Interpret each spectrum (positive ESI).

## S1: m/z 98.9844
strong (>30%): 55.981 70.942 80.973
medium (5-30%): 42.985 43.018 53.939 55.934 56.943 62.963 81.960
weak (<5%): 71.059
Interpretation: Reads as inorganic or metal-containing ion.

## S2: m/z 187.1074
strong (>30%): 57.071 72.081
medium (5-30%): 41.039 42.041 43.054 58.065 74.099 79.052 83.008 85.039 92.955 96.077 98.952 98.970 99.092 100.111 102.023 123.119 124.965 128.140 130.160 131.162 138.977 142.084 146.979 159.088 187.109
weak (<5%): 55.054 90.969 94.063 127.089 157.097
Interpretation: Tentative composition C8H15N2O3+.
Annotated peaks: 187.109 precursor; 99.092 C5H11N2+ (loss of C3H4O3); 85.039 C3H5N2O+; 72.081 C4H10N+; 58.065 C3H8N+; 57.071 C4H9+; 43.054 C3H7+; 41.039 C3H5+

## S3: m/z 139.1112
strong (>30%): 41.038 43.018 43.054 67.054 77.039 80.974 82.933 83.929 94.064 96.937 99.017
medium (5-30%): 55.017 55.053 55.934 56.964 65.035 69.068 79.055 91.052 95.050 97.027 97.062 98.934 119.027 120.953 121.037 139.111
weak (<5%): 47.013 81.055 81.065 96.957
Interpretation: The ion is C9H15O+. Much of the strong signal is not assigned to this ion.

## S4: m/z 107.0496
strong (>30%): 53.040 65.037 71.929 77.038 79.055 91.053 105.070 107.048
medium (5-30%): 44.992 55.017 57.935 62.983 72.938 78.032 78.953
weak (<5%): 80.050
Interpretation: Losses from the precursor: CO to 79.055, CH2O to 77.038. Small ions: 79.055 C6H7+, 77.038 C6H5+, 55.017 C3H3O+. Formula: undetermined. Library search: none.

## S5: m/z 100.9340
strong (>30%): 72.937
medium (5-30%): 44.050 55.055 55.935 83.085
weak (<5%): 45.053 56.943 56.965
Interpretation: Formula: undetermined. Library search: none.

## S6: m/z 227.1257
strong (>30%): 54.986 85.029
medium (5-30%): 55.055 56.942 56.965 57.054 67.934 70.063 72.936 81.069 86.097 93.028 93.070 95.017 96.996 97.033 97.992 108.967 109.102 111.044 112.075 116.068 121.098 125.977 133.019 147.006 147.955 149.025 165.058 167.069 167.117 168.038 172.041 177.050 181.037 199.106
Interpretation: Losses from the precursor: C6H10O4 to 81.069. Small ions: 111.044 C6H7O2+, 81.069 C6H9+. Formula: undetermined. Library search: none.

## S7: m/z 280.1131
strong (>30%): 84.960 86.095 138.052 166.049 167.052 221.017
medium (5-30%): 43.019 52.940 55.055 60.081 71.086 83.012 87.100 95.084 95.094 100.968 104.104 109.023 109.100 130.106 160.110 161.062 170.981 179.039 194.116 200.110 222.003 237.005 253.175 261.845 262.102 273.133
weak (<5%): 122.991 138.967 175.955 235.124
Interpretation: Losses from the precursor: H2O to 262.102. Small ions: 71.086 C5H11+, 60.081 C3H10N+. Formula: undetermined. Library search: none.

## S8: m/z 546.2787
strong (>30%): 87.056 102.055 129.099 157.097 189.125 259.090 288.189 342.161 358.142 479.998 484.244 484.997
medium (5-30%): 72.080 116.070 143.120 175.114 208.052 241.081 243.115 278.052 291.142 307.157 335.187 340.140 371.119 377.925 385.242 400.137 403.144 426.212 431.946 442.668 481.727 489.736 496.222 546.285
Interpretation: Small ions: 157.097 C7H13N2O2+, 116.070 C5H10NO2+, 102.055 C4H8NO2+, 87.056 C3H7N2O+. Formula: undetermined. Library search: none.

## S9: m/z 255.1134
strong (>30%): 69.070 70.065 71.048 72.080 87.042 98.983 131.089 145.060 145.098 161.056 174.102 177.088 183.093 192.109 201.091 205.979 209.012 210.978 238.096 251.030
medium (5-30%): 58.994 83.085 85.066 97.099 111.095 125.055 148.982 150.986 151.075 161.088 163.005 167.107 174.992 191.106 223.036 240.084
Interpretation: Small ions: 167.107 C10H15O2+, 85.066 C5H9O+, 83.085 C6H11+, 72.080 C4H10N+, 70.065 C4H8N+, 69.070 C5H9+. Possible markers: 70.065 (proline immonium). Formula: undetermined. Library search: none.

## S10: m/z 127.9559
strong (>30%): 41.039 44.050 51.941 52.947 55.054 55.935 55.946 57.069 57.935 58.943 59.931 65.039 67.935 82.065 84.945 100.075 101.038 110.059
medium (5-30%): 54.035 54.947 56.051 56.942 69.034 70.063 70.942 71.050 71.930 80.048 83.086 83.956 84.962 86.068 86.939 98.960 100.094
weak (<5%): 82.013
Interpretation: Losses from the precursor: C2H4O2 to 67.935. Formula: undetermined. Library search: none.

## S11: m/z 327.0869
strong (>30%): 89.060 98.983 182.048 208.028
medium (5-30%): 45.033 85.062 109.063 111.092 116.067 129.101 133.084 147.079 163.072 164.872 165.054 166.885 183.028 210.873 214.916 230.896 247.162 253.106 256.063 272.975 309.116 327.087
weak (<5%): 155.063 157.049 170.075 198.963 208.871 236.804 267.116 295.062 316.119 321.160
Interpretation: Small ions: 111.092 C6H11N2+, 89.060 C4H9O2+, 45.033 C2H5O+. Possible markers: 89.060 (polyethylene glycol unit). Formula: undetermined. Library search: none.

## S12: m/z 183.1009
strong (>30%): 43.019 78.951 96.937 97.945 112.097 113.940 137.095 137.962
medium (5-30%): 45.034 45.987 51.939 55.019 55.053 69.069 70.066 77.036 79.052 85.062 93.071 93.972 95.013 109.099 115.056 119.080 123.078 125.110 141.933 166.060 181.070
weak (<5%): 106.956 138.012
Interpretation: Losses from the precursor: CH2O2 to 137.095. Small ions: 95.013 C5H3O2+, 69.069 C5H9+, 55.053 C4H7+, 45.034 C2H5O+. Formula: undetermined. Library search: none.

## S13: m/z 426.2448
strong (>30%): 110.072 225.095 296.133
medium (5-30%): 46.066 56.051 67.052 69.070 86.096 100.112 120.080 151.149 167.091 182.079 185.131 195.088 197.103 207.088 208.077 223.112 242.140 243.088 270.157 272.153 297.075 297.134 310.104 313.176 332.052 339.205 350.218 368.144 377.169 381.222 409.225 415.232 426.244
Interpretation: Small ions: 120.080 C8H10N+, 100.112 C6H14N+, 86.096 C5H12N+, 69.070 C5H9+. Formula: undetermined. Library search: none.

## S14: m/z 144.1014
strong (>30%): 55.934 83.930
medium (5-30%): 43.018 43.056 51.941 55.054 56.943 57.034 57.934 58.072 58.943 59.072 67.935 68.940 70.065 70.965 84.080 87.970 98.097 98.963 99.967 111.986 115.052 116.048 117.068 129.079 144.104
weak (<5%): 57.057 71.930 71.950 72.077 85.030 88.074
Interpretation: The ion is C7H14NO2+. Much of the strong signal is not assigned to this ion.

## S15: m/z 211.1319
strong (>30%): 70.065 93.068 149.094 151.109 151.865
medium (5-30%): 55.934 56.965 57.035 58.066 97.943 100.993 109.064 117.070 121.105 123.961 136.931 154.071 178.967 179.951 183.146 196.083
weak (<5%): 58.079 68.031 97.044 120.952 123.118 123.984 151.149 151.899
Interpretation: Small ions: 58.066 C3H8N+. Formula: undetermined. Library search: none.

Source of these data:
Species: Homo sapiens
MS platform: 6545 Q-TOF LC/MS
Project: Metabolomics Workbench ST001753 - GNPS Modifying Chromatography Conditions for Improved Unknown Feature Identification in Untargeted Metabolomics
